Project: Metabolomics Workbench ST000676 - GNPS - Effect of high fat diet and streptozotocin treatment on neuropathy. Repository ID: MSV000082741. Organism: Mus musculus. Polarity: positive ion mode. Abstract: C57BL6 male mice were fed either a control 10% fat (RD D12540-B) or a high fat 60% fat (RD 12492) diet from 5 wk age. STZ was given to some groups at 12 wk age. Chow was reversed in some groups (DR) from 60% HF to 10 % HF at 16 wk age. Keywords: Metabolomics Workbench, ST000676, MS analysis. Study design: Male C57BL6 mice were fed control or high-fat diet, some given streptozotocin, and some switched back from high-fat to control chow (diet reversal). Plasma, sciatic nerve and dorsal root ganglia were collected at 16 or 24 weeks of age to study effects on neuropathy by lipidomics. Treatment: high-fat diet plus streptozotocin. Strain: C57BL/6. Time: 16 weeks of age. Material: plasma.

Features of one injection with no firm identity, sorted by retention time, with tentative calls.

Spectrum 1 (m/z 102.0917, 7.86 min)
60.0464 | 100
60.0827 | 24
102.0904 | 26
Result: Tentative composition C5H12NO+. Much of the strong signal is not assigned to this ion.

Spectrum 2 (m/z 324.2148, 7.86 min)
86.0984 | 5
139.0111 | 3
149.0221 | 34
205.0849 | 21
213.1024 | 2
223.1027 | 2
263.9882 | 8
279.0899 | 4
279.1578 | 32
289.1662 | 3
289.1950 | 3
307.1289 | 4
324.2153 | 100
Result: Tentative composition C18H30NO4+. This scan alone may not settle the call.
Peaks: 324.2153 C18H30NO4+ precursor; 279.1578 C16H23O4+ (C2H7N lost); 149.0221 C8H5O3+

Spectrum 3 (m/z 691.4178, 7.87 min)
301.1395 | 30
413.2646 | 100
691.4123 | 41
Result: Tentative composition C40H60NaO8+. This scan alone may not settle the call.
Peaks: 691.4123 C40H60NaO8+ precursor; 413.2646 C24H38NaO4+; 301.1395 C16H22NaO4+

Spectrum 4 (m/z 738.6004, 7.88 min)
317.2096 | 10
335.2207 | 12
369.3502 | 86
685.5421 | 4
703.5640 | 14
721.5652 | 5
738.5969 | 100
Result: [M+NH4]+ of C47H76O5; a weak lead is CCCCCC(O)C=CC1C(O)CC(=O)C1CC=CCCCC(=O)OC1CCC2(C)C(=CCC3C2CCC2(C)C(C(C)CCCC(C)C)CCC32)C1 or something close to it. Likely class: Steroids and steroid derivatives.
Possible structures for C47H76O5 [M+NH4]+ (probability): CCCCCC(O)C=CC1C(O)CC(=O)C1CC=CCCCC(=O)OC1CCC2(C)C(=CCC3C2CCC2(C)C(C(C)CCCC(C)C)CCC32)C1: 30%; not listed: 70%
Peaks: 738.5969 C47H80NO5+ precursor; 703.5640 C47H75O4+ (H2O + NH3 lost); 369.3502 C27H45+; 335.2207 C20H31O4+; 317.2096 C20H29O3+

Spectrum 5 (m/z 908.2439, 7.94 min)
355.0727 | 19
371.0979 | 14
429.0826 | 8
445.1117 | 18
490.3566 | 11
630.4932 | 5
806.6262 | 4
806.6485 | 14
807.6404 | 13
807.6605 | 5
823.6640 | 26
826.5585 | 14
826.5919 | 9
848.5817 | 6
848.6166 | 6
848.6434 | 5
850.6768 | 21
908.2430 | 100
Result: Likely siloxane background ion. This scan alone may not settle the call.

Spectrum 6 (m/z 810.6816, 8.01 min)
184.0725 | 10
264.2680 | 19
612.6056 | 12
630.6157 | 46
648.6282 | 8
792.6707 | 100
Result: Tentatively the lipid HexCer 42:2;O2 (C48H91NO8, [M+H]+).
Peaks: 792.6707 C48H90NO7+ (H2O lost); 648.6282 C42H82NO3+; 630.6157 C42H80NO2+; 612.6056 C42H78NO+; 264.2680 C18H34N+

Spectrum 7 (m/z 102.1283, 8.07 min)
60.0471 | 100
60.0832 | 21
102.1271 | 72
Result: Tentative composition C6H16N+. Much of the strong signal is not assigned to this ion.

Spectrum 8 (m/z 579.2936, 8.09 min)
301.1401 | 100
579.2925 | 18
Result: Tentative composition C32H44NaO8+. This scan alone may not settle the call.
Peaks: 579.2925 C32H44NaO8+ precursor; 301.1401 C16H22NaO4+

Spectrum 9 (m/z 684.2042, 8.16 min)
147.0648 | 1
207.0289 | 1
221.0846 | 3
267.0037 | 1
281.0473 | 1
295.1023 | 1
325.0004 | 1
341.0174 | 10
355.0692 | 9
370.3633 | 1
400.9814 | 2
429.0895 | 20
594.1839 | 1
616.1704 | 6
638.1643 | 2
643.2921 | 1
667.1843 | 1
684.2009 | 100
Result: Likely siloxane background ion.

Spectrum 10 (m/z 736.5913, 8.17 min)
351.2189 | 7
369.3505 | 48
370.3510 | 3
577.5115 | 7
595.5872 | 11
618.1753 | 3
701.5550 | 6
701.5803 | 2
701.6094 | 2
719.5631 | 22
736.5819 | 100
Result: Likely formula C47H74O5 ([M+NH4]+, ion C47H78NO5+). Likely class: Steroids and steroid derivatives.
Peaks: 736.5819 C47H78NO5+ precursor; 719.5631 C47H75O5+ (NH3 lost); 369.3505 C27H45+; 351.2189 C23H29NO2+•

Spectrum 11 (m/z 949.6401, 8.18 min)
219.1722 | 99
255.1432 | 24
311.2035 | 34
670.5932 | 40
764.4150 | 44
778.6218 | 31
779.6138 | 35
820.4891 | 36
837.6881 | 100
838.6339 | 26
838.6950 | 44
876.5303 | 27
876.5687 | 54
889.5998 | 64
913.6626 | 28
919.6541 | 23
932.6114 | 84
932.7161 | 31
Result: Precursor loses NH3 to 932.6114, HCl to 913.6626. Formula: undetermined. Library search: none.

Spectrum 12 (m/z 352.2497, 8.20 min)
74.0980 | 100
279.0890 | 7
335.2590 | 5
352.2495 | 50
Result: The ion is C20H34NO4+. This scan alone may not settle the call.

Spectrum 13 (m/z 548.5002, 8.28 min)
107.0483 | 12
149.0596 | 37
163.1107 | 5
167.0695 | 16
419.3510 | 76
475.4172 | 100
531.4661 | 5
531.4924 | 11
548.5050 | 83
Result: [M+NH4]+ of C35H62O3; probably Irganox 1076, CCCCCCCCCCCCCCCCCCOC(=O)CCc1cc(C(C)(C)C)c(O)c(C(C)(C)C)c1 or a near isomer.
Possible structures for C35H62O3 [M+NH4]+ (probability): Irganox 1076, CCCCCCCCCCCCCCCCCCOC(=O)CCc1cc(C(C)(C)C)c(O)c(C(C)(C)C)c1: 77%; octadecyl 3-(2,3-ditert-butyl-4-hydroxyphenyl)propanoate, CCCCCCCCCCCCCCCCCCOC(=O)CCc1ccc(O)c(C(C)(C)C)c1C(C)(C)C: 3%; not listed: 20%
Peaks: 548.5050 C35H66NO3+ precursor; 475.4172 C31H55O3+ (C4H11N lost); 419.3510 C27H47O3+; 167.0695 C9H11O3+; 163.1107 C11H15O+; 149.0596 C9H9O2+; 107.0483 C7H7O+

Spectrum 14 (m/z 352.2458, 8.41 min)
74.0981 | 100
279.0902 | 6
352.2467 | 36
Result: Tentative composition C20H34NO4+. This scan alone may not settle the call.

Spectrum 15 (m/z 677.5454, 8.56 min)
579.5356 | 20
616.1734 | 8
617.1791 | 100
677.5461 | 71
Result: Tentative composition C43H74NaO4+. Another ion of the same compound would help confirm this.

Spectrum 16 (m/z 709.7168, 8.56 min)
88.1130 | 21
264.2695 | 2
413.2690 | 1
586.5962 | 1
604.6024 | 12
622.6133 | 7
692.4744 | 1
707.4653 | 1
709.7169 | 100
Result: By mass alone: 88.1130 C5H14N+. Tentative formulas, best first: C45H93N2O3+ (score 0.17, explains 45%). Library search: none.

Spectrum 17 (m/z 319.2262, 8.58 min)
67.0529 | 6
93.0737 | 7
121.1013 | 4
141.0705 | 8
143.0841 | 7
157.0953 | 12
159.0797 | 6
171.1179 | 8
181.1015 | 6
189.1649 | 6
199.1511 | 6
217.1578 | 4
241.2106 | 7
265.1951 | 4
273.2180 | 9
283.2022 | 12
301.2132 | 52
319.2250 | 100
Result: The ion is C20H31O3+. This scan alone may not settle the call.

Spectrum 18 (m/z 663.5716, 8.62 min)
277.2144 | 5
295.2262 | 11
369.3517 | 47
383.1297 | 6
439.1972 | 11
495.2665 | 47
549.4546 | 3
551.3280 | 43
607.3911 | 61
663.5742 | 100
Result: Likely formula C45H74O3 ([M+H]+, ion C45H75O3+).

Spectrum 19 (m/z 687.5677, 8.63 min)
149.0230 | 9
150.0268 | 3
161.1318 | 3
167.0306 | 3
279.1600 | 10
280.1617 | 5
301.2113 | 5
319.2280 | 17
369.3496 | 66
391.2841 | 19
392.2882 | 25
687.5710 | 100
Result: Likely formula C47H74O3 ([M+H]+, ion C47H75O3+).
Peaks: 687.5710 C47H75O3+ precursor; 369.3496 C27H45+; 319.2280 C20H31O3+; 161.1318 C12H17+; 149.0230 C8H5O3+

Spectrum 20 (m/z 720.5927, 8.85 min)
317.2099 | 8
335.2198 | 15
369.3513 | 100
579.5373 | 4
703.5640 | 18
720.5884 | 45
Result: Tentatively CCCCCC(O)C=CC1C(=O)C=CC1CC=CCCCC(=O)OC1CCC2(C)C(=CCC3C2CCC2(C)C(C(C)CCCC(C)C)CCC32)C1 (C47H74O4, [M+NH4]+). Likely class: Steroids and steroid derivatives.
Possible structures for C47H74O4 [M+NH4]+ (probability): CCCCCC(O)C=CC1C(=O)C=CC1CC=CCCCC(=O)OC1CCC2(C)C(=CCC3C2CCC2(C)C(C(C)CCCC(C)C)CCC32)C1: 62%; not listed: 38%
Peaks: 720.5884 C47H78NO4+ precursor; 703.5640 C47H75O4+ (NH3 lost); 369.3513 C27H45+; 335.2198 C20H31O4+; 317.2099 C20H29O3+

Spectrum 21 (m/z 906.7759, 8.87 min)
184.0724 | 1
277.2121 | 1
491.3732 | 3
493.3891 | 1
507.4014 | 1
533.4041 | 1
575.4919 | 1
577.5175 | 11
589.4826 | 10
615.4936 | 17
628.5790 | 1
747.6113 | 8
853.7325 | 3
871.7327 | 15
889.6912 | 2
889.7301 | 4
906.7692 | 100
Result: The ion is C55H104NO8+. Likely class: Glycerolipids.
Peaks: 906.7692 C55H104NO8+ precursor; 871.7327 C55H99O7+ (H2O + NH3 lost); 747.6113 C46H83O7+; 589.4826 C37H65O5+; 577.5175 C37H69O4+; 533.4041 C29H57O8+; 507.4014 C31H55O5+; 493.3891 C30H53O5+; 491.3732 C30H51O5+

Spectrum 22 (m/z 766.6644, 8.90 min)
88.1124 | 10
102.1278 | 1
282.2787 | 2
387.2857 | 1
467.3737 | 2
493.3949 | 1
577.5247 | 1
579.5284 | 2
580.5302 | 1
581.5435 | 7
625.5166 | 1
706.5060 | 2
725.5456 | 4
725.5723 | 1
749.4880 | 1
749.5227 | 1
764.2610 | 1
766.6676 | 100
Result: By mass alone: 102.1278 C6H16N+, 88.1124 C5H14N+. Formula: undetermined. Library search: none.

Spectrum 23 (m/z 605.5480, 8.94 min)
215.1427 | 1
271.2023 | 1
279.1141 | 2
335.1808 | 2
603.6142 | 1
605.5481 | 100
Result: The ion is C37H74NaO4+. Another ion of the same compound would help confirm this.

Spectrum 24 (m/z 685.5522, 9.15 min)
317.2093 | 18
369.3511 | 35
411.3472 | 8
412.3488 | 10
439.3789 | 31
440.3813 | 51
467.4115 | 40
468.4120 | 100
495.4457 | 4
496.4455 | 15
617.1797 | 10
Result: The ion is C45H74NaO3+. Another ion of the same compound would help confirm this.

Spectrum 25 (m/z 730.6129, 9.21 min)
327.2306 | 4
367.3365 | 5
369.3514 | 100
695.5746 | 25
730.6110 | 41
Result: Likely the lipid CE 22:6;O (C49H76O3, [M+NH4]+).
Peaks: 730.6110 C49H80NO3+ precursor; 695.5746 C49H75O2+ (H2O + NH3 lost); 369.3514 C27H45+; 367.3365 C27H43+; 327.2306 C22H31O2+
